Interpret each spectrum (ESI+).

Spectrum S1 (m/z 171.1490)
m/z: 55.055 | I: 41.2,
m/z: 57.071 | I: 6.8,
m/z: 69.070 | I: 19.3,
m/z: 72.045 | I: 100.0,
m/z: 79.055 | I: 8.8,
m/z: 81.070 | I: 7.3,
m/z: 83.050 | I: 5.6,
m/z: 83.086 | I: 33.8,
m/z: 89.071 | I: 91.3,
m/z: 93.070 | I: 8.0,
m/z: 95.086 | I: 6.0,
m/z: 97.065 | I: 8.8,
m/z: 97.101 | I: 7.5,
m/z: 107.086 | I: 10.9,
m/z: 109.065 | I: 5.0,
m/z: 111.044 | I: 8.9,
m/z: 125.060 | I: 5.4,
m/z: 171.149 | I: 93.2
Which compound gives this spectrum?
C9H19N2O+; most likely C9H18N2O as [M+H]+. No structure assigned. Retention 1.2 min.
Assigned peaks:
171.149 = C9H19N2O+ precursor
107.086 = C8H11+ loss of CH8N2O
97.101 = C7H13+ loss of C2H6N2O
97.065 = C6H9O+ loss of C3H10N2
95.086 = C7H11+ loss of C2H8N2O
93.070 = C7H9+ loss of C2H10N2O
89.071 = C3H9N2O+ loss of C6H10
83.086 = C6H11+ loss of C3H8N2O
83.050 = C5H7O+ loss of C4H12N2
81.070 = C6H9+ loss of C3H10N2O
79.055 = C6H7+ loss of C3H12N2O
72.045 = C3H6NO+ loss of C6H13N
69.070 = C5H9+
57.071 = C4H9+
55.055 = C4H7+
Structure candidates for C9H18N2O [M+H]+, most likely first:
3-Cyclohexyl-1,1-dimethylurea, CN(C)C(=O)NC1CCCCC1 0.47
something else 0.53

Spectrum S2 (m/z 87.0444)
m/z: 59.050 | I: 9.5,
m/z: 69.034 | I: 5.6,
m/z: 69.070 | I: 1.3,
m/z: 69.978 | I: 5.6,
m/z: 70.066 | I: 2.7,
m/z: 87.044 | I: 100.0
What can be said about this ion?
Precursor loses H2O to 69.034, CO to 59.050. By mass alone: 69.034 C4H5O+, 59.050 C3H7O+. No confident formula. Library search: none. Retention 1.2 min.

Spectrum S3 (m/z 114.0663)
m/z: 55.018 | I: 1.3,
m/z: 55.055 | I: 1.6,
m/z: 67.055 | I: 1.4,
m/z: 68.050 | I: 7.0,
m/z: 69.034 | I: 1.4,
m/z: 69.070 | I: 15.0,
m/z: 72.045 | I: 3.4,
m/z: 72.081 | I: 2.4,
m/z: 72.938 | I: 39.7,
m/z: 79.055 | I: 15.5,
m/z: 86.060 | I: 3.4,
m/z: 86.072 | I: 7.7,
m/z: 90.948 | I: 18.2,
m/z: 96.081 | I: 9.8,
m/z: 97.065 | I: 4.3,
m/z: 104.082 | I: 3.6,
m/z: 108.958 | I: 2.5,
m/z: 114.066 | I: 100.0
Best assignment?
Composition C4H8N3O+; not identified further. Retention 1.2 min.

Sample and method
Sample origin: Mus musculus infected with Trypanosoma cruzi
Mass spectrometer: q-exactive plus
Study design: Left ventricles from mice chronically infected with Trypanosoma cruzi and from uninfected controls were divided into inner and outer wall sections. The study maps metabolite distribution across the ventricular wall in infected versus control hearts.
Treatment: Trypanosoma cruzi infection
Health: chronic Chagas disease
Material: left ventricle, outer wall
Study: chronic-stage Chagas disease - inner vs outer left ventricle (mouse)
